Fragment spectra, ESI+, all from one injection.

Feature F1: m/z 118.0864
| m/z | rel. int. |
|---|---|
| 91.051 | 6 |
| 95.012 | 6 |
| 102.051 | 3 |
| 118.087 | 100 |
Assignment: Tentative composition C5H12NO2+. It comes off at 6.7 min.

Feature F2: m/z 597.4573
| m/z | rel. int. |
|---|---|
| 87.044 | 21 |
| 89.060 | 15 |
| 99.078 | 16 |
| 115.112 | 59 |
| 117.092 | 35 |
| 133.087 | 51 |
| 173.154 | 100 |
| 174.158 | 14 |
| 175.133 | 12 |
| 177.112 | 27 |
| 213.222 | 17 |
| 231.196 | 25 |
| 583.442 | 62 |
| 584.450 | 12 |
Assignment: Tentative composition C31H65O10+. It comes off at 6.8 min.
Structure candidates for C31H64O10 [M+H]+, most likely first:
- CCCCOCC(C)OCC(C)OCC(C)OCC(C)OCC(C)OCC(C)OCC(C)OCC(C)OCC(C)O, p=0.13
- CCCCCCCCCCCCCOCCOCCOCCOCCOCCOCCOCCOCCOCCO, p=0.08
- CCCCOC(C)COC(C)COC(C)COC(C)COC(C)COC(C)COC(C)COC(C)COC(C)CO, p=0.07
- other, p=0.72
Fragment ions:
- 583.442 C30H63O10+ (CH2 lost)
- 231.196 C13H27O3+
- 213.222 C14H29O+
- 177.112 C8H17O4+
- 175.133 C9H19O3+
- 173.154 C10H21O2+
- 133.087 C6H13O3+
- 117.092 C6H13O2+
- 115.112 C7H15O+
- 89.060 C4H9O2+
- 87.044 C4H7O2+

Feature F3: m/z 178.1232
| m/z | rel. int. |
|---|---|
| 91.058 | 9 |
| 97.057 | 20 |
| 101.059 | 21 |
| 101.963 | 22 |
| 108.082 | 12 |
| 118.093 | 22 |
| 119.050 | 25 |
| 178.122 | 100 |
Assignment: Likely formula C11H15NO ([M+H]+, ion C11H16NO+). It comes off at 6.7 min.

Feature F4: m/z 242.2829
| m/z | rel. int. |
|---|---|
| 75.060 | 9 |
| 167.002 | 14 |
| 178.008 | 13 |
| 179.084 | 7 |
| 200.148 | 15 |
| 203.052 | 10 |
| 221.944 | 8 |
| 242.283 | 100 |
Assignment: Tentative composition C16H36N+. A better scan would help confirm this. It comes off at 6.7 min.

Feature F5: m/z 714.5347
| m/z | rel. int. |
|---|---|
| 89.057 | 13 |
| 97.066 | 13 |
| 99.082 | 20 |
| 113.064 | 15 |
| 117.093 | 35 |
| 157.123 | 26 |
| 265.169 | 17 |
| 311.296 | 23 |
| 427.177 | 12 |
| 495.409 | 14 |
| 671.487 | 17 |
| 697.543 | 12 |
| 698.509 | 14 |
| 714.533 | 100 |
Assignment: Tentative composition C36H76NO12+. Another ion of the same compound would help confirm this. It comes off at 6.7 min.

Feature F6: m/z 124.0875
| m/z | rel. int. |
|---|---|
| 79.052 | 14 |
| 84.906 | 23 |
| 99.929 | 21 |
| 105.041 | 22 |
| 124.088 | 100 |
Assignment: Tentative composition C6H10N3+. A better scan would help confirm this. It comes off at 6.6 min.

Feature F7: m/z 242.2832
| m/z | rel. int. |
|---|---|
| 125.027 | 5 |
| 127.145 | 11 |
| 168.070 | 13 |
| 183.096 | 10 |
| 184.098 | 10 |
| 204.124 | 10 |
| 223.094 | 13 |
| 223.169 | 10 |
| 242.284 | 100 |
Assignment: Tentative composition C16H36N+. A better scan would help confirm this. It comes off at 6.7 min.

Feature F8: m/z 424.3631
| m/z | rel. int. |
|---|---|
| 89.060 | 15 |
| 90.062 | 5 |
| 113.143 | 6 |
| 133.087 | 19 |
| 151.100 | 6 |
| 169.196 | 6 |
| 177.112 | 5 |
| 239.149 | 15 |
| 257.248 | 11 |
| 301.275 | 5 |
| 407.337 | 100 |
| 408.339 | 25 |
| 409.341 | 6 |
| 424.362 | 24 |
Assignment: [M+NH4]+ of C22H46O6; probably Laureth-5, CCCCCCCCCCCCOCCOCCOCCOCCOCCO or a near isomer. Likely class: Organooxygen compounds. It comes off at 6.9 min.
Structure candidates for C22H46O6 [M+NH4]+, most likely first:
- Laureth-5, CCCCCCCCCCCCOCCOCCOCCOCCOCCO, p=0.77
- CCCCCCCCC(C)CCOCCOCCOCCOCCOCCO, p=0.03
- other, p=0.20
Fragment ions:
- 424.362 C22H50NO6+ (precursor)
- 407.337 C22H47O6+ (NH3 lost)
- 239.149 C10H23O6+ (C12H27N lost)
- 169.196 C12H25+

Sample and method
Organism: Homo sapiens
MS platform: maXis
Study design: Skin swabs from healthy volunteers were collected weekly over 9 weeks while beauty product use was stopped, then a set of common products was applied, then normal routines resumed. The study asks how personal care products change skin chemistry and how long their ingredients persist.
Material: skin swab, Armpit
Clinical group: healthy
Time: week 4
Treatment: common beauty products applied
Method: C18 positive ESI, maXis Q-TOF
Data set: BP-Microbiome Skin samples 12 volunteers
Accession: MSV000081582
